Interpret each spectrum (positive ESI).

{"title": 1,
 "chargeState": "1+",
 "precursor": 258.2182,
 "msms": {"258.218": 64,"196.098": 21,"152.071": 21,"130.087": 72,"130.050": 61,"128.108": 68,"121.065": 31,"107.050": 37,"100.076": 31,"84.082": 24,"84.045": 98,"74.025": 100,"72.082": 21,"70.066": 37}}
Low-mass fragments fit 130.087 C6H12NO2+, 128.108 C7H14NO+, 100.076 C5H10NO+, 84.082 C5H10N+, 84.045 C4H6NO+, 74.025 C2H4NO2+, 72.082 C4H10N+, 70.066 C4H8N+. Commonly read as 84.082 (lysine or pipecolate immonium), 84.045 (glutamate or glutamine fragment), 70.066 (proline immonium), though other structures fit. Ranked ion formulas (unconfirmed): C13H28N3O2+ (score 0.44, explains 78%). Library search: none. Eluted at 1.1 min.

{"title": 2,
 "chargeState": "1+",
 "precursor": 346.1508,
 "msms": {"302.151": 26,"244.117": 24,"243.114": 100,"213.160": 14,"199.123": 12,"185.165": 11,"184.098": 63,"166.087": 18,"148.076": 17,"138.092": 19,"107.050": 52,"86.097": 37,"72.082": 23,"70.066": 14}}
Mass differences fit C6H10O5 to 184.098, C6H12O6 to 166.087. Low-mass fragments fit 148.076 C9H10NO+, 138.092 C8H12NO+, 107.050 C7H7O+, 86.097 C5H12N+, 72.082 C4H10N+, 70.066 C4H8N+. Commonly read as 86.097 (leucine or isoleucine immonium), though other structures fit. No formula scored well. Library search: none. Eluted at 1.1 min.

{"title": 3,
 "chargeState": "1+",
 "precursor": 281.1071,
 "msms": {"281.107": [98, "C12H17N4O2S+ (precursor)"],"264.124": 2,"175.108": 3,"166.073": 10,"165.078": [8, "C7H9N4O+"],"124.083": 7,"123.080": [100, "C6H9N3+•"],"122.072": [27, "C6H8N3+"],"121.065": 3,"107.050": [8, "C7H7O+"],"85.029": 2,"82.053": 3,"81.046": [10, "C4H5N2+"],"72.082": [5, "C4H10N+"]}}
Tentatively Cc1ncc(Cn2c(C)c(CCO)sc2=O)c(N)n1 or a related isomer (C12H16N4O2S, [M+H]+). Eluted at 1.1 min.
Ranked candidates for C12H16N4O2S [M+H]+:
- Cc1ncc(Cn2c(C)c(CCO)sc2=O)c(N)n1 (0.38)
- not listed (0.62)

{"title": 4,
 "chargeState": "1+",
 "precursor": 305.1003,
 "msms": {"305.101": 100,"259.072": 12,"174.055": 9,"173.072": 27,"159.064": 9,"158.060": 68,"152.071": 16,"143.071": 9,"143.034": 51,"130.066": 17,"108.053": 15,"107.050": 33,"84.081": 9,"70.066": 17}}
Low-mass fragments fit 158.060 C10H8NO+, 152.071 C8H10NO2+, 143.071 C7H11O3+, 130.066 C9H8N+, 107.050 C7H7O+, 84.081 C5H10N+, 70.066 C4H8N+. Commonly read as 130.066 (indole methylene), 70.066 (proline immonium), though other structures fit. No formula scored well. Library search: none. Eluted at 1.1 min.

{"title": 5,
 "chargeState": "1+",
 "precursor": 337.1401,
 "msms": {"337.140": [100, "C16H21N2O6+ (precursor)"],"320.130": 14,"319.129": 65,"301.118": 25,"260.117": [18, "C14H16N2O3+•"],"242.105": [13, "C14H14N2O2+•"],"184.098": [20, "C9H14NO3+"],"174.076": [11, "C7H12NO4+"],"173.071": [19, "C10H9N2O+"],"138.055": [11, "C7H8NO2+"],"137.060": [32, "C8H9O2+"],"107.050": [19, "C7H7O+"],"84.081": [10, "C5H10N+"],"70.066": [20, "C4H8N+"]}}
Best ion formula, uncertain: C16H21N2O6+. Eluted at 1.1 min.

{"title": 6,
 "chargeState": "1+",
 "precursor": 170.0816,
 "msms": {"170.082": [81, "C8H12NO3+ (precursor)"],"153.067": 31,"152.071": [100, "C8H10NO2+ loss of H2O"],"139.039": [23, "C7H7O3+ loss of CH5N"],"134.061": [26, "C8H8NO+ loss of 2 H2O"],"125.072": 27,"124.113": 80,"124.076": [49, "C7H10NO+ loss of CH2O2"],"111.045": [25, "C6H7O2+ loss of C2H5NO"],"96.045": [41, "C5H6NO+ loss of C3H6O2"],"89.072": 52,"84.045": [30, "C4H6NO+ loss of C4H6O2"],"72.045": [43, "C3H6NO+ loss of C5H6O2"],"68.050": [22, "C4H6N+"]}}
Ion C8H12NO3+, likely [M+H]+ of C8H11NO3; structure open. Eluted at 1.1 min.

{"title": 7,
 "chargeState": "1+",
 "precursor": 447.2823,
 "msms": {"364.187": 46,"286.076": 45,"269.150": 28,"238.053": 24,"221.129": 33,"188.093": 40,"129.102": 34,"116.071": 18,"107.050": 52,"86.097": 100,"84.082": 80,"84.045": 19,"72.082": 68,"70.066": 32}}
Low-mass fragments fit 129.102 C6H13N2O+, 116.071 C5H10NO2+, 107.050 C7H7O+, 86.097 C5H12N+, 84.082 C5H10N+, 84.045 C4H6NO+, 72.082 C4H10N+. Commonly read as 86.097 (leucine or isoleucine immonium), 84.082 (lysine or pipecolate immonium), 84.045 (glutamate or glutamine fragment), though other structures fit. Ranked ion formulas (unconfirmed): C20H39N4O7+ (score 0.08, explains 64%). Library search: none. Eluted at 1.1 min.

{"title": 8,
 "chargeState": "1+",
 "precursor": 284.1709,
 "msms": {"266.139": 46,"250.072": 76,"232.061": 33,"225.088": 50,"222.077": 33,"208.061": 85,"180.066": 55,"145.050": [37, "C6H9O4+"],"121.065": [53, "C8H9O+"],"87.081": [34, "C5H11O+"],"85.029": [100, "C4H5O2+"],"81.034": [37, "C5H5O+"],"70.066": 38,"69.071": [35, "C5H9+"]}}
Best ion formula, uncertain: C11H26NO7+. The call may need more than this one scan. Eluted at 1.1 min.

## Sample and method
Species: Cyrtopodium glutiniferum
Instrument: Q Exactive Plus
Preparation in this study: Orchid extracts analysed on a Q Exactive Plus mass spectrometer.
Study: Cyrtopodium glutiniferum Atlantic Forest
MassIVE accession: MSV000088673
